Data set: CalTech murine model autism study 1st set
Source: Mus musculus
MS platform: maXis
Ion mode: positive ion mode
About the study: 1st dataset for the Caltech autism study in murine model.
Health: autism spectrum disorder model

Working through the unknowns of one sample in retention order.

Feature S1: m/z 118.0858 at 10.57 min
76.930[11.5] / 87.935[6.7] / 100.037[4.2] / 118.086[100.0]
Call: The ion is C5H12NO2+.

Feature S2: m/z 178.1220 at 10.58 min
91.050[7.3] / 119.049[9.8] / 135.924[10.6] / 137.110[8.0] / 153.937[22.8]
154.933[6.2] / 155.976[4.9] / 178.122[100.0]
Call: Tentative composition C11H16NO+. This scan alone may not settle the call.

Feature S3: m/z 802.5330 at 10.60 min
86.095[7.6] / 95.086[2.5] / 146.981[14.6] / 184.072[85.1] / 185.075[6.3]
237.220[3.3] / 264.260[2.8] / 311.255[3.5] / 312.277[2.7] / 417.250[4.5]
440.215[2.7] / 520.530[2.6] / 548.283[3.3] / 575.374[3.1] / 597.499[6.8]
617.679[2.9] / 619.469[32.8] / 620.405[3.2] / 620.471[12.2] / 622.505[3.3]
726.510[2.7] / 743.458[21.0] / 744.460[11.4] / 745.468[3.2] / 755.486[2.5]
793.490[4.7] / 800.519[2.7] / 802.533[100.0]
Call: Tentative composition C44H78NNaO8P+. Likely class: Glycerophospholipids.
Peak assignments: m/z 86.095 C5H12N+; m/z 146.981 C2H5NaO4P+; m/z 417.250 C23H39NaO3P+; m/z 743.458 C41H69NaO8P+ (loss of C3H9N); m/z 802.533 precursor

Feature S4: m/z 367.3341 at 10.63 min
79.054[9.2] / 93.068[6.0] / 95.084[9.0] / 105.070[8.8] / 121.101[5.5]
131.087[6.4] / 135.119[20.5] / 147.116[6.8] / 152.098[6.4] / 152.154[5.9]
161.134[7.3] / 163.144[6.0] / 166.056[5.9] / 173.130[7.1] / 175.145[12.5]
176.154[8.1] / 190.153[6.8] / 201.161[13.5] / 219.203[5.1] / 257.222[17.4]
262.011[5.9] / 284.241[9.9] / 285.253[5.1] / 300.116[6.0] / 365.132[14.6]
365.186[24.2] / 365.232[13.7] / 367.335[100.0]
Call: Tentative composition C27H43+. This scan alone may not settle the call. Some main peaks are unassigned, so the spectrum may be mixed.

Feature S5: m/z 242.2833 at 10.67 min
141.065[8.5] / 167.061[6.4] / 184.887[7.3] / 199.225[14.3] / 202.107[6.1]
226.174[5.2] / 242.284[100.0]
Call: Tentative composition C16H36N+.

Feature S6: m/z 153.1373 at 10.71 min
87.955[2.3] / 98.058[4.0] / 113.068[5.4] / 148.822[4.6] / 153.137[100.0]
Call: Tentative composition C9H17N2+. This scan alone may not settle the call.

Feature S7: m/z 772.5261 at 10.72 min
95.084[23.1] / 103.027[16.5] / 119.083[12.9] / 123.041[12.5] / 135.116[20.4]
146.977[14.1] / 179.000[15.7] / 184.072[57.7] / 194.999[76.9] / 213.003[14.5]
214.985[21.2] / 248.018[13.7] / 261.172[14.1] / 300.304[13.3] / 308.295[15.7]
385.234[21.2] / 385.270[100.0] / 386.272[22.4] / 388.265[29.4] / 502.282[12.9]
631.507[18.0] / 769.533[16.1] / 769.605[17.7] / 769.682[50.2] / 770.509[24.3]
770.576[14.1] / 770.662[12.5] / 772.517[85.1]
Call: Neutral losses: C2H8NO4P to 631.507. Fragments with one fitting formula: 135.116 C10H15+, 95.084 C7H11+. No formula scored well. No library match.

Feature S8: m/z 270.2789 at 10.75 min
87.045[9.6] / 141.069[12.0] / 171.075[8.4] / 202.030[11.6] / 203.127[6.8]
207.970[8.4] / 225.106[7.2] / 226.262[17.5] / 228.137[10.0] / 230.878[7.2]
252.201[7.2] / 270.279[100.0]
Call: Tentative composition C17H36NO+.

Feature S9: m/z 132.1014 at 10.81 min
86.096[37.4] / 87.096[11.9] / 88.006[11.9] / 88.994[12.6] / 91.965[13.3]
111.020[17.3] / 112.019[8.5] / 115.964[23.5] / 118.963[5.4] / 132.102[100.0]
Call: Likely formula C6H13NO2 ([M+H]+, ion C6H14NO2+).

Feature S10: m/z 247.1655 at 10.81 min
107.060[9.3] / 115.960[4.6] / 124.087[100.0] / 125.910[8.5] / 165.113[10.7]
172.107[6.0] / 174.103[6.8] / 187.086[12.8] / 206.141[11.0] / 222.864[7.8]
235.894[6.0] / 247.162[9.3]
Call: The ion is C12H19N6+. This scan alone may not settle the call.
Peak assignments: m/z 107.060 C6H7N2+ (loss of C6H12N4); m/z 124.087 C6H10N3+ (loss of C6H9N3); m/z 165.113 C8H13N4+ (loss of C4H6N2)

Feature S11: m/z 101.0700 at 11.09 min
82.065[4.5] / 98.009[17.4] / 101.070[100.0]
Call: Tentative composition C4H9N2O+. This scan alone may not settle the call.

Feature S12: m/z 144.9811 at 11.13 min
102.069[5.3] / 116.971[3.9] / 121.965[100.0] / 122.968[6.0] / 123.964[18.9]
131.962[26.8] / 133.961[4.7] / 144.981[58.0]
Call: Reads as inorganic or metal-containing ion.

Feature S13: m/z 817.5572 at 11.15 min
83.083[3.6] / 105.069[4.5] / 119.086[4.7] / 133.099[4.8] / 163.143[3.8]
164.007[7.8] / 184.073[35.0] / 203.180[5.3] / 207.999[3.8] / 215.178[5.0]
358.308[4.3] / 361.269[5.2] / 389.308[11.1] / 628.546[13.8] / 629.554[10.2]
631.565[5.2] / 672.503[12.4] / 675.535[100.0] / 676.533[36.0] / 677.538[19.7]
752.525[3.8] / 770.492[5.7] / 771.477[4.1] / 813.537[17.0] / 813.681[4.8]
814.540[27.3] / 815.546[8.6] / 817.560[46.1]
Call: Tentative composition C47H79NO8P+. The selected precursor is its M+1 isotope peak.

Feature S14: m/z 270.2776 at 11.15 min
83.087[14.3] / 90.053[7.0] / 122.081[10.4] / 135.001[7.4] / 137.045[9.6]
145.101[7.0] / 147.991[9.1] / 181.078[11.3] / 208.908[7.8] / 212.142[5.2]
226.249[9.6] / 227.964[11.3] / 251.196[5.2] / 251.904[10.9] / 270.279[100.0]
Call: Tentative composition C17H36NO+. This scan alone may not settle the call.

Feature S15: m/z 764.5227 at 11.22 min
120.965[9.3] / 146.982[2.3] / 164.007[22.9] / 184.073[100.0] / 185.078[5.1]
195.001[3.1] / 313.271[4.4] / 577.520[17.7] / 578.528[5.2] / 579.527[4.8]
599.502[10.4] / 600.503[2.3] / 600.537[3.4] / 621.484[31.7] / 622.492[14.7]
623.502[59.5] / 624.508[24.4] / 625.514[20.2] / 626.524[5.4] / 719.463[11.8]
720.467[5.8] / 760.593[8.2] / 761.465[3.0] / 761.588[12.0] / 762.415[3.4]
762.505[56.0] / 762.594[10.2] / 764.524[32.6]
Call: Tentative composition C43H75NO8P+. Likely class: Glycerophospholipids.
Peak assignments: m/z 184.073 C5H15NO4P+; m/z 313.271 C19H37O3+; m/z 577.520 C40H67NO+•; m/z 599.502 C39H67O4+ (loss of C4H8NO4P); m/z 622.492 C37H69NO4P+ (loss of C6H6O4); m/z 623.502 C41H67O4+ (loss of C2H8NO4P); m/z 625.514 C41H69O4+ (loss of C2H6NO4P); m/z 719.463 C41H68O8P+ (loss of C2H7N); m/z 764.524 precursor

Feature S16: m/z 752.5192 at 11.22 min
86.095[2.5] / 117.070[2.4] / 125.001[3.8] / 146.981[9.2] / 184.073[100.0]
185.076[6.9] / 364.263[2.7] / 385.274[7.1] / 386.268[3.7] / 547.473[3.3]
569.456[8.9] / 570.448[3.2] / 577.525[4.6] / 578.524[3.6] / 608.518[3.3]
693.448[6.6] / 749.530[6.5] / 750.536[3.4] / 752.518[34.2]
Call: The ion is C40H76NNaO8P+. Likely class: Glycerophospholipids. This scan alone may not settle the call.
Peak assignments: m/z 146.981 C2H5NaO4P+; m/z 385.274 C25H37O3+; m/z 569.456 C37H61O4+ (loss of C3H15NNaO4P); m/z 752.518 precursor

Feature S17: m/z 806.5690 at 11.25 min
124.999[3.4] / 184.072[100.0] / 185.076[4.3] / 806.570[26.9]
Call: Likely formula C46H80NO8P ([M+H]+, ion C46H81NO8P+). This scan alone may not settle the call.
Peak assignments: m/z 184.072 C5H15NO4P+; m/z 806.570 precursor

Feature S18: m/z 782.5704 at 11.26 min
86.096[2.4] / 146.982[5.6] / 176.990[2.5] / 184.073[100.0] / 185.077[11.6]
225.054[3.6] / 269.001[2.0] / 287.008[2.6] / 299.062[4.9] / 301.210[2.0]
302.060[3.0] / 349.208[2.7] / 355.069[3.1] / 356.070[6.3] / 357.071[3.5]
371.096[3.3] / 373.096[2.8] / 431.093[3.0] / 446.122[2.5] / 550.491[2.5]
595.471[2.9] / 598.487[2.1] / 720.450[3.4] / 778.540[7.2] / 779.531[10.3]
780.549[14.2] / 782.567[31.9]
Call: Likely the lipid PC 36:4 (C44H80NO8P, [M+H]+).
Peak assignments: m/z 184.073 C5H15NO4P+; m/z 782.567 precursor

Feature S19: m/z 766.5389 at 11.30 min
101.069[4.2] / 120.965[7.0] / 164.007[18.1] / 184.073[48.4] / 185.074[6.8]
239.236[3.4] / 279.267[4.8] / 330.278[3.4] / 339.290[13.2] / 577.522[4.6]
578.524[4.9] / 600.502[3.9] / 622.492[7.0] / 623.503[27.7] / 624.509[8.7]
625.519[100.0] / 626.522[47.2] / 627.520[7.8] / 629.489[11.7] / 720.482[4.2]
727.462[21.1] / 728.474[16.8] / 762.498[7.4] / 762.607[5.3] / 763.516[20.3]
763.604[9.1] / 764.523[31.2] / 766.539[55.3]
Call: Tentative composition C43H77NO8P+. Likely class: Glycerophospholipids.
Peak assignments: m/z 184.073 C5H15NO4P+; m/z 279.267 C19H35O+; m/z 339.290 C24H37N+•; m/z 622.492 C37H69NO4P+ (loss of C6H8O4); m/z 623.503 C41H67O4+ (loss of C2H10NO4P); m/z 624.509 C37H71NO4P+ (loss of C6H6O4); m/z 625.519 C41H69O4+ (loss of C2H8NO4P); m/z 629.489 C36H70O6P+ (loss of C7H7NO2); m/z 766.539 precursor
